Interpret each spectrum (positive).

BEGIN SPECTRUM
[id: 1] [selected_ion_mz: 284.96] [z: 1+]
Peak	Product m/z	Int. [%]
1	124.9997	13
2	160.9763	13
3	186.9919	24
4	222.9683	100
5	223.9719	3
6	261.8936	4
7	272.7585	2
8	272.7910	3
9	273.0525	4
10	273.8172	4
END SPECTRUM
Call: No formula scored well. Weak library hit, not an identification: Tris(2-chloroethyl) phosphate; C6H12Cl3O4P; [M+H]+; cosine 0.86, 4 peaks. RT 2270 s.

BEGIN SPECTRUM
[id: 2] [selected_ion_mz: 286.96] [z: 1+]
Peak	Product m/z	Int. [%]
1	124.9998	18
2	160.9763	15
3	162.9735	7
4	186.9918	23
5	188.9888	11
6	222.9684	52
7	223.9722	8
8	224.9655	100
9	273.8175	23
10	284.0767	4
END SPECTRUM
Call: Reads as inorganic or metal-containing ion. RT 1840 s.

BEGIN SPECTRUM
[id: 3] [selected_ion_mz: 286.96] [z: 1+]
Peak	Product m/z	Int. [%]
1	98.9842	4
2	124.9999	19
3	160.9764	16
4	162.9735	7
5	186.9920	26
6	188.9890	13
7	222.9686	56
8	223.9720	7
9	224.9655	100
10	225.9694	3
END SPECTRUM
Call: Reads as inorganic or metal-containing ion. RT 2288 s.

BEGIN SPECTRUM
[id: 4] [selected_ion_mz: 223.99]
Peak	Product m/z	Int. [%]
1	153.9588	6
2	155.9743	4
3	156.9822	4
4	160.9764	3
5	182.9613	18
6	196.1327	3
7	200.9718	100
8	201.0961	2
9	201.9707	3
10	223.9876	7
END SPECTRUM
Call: Reads as inorganic or metal-containing ion. RT 2267 s.

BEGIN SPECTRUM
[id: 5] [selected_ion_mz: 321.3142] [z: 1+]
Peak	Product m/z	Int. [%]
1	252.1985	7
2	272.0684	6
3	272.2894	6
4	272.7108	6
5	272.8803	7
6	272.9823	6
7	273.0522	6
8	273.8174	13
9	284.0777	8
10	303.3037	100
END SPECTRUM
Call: No formula scored well. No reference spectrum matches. RT 2179 s.

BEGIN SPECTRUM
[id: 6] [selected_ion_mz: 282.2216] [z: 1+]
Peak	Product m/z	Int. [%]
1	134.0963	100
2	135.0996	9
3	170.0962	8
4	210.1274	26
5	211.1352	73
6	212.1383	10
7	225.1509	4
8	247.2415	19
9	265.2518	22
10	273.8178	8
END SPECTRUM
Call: Fragments with one fitting formula: 170.0962 C12H12N+, 134.0963 C9H12N+. No formula scored well. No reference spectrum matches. RT 1833 s.

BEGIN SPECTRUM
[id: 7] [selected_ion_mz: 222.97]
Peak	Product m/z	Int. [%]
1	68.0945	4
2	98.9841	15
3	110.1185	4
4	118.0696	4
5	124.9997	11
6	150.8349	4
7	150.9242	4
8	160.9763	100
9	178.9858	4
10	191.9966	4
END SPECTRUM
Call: Reads as calcium adduct ion (CaC8H6NO2Cl+). RT 1858 s.

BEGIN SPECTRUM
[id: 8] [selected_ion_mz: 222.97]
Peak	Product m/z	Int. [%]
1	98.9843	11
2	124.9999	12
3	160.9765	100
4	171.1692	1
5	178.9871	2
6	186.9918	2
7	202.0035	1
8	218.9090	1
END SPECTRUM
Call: Reads as calcium adduct ion (CaC8H6NO2Cl+). RT 2308 s.

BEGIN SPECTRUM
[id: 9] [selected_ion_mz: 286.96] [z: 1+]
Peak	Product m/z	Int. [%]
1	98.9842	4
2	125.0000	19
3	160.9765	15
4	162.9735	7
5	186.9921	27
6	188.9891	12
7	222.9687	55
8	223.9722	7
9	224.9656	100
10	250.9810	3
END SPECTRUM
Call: Reads as inorganic or metal-containing ion. RT 2319 s.

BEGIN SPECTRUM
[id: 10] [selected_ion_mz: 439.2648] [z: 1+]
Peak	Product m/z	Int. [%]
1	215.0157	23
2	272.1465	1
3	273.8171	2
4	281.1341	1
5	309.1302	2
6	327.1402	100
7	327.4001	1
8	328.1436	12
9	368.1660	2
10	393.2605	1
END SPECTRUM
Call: No formula scored well. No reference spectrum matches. RT 2006 s.

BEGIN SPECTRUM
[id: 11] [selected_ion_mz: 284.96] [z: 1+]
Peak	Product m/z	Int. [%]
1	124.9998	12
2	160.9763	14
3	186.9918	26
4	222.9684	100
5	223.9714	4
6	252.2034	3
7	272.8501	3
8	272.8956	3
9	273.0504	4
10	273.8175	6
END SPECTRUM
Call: No formula scored well. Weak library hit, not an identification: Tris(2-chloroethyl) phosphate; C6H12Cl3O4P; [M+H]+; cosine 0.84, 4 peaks. RT 1881 s.

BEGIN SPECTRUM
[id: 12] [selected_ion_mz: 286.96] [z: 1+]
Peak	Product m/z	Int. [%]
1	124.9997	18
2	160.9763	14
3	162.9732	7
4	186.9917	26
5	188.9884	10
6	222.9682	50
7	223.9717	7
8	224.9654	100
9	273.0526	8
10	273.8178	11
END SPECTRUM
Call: Reads as inorganic or metal-containing ion. RT 1894 s.

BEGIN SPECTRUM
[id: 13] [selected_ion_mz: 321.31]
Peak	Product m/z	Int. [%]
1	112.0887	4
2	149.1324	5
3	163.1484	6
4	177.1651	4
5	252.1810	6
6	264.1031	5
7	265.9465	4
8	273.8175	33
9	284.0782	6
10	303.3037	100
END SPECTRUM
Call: No formula scored well. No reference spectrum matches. RT 2174 s.

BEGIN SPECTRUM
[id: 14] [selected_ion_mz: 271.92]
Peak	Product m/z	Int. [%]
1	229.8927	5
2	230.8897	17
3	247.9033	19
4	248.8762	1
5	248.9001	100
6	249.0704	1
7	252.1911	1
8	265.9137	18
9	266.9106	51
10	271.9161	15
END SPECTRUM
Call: Reads as inorganic or metal-containing ion. RT 2275 s.

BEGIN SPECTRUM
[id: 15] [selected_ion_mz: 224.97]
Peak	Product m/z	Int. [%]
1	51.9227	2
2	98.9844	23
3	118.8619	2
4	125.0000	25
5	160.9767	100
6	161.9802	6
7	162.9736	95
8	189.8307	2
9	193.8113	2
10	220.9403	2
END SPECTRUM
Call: Reads as inorganic or metal-containing ion. RT 2330 s.

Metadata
Organism listed for the study: Bacteria
Mass spectrometer: LTQ Orbitrap
Sample metadata: method: LTQ Orbitrap positive mode; strain: isolate KP048; medium: ISP-2 broth with sea salt; material: fermentation extract (cells and resin, ethyl acetate)
Study: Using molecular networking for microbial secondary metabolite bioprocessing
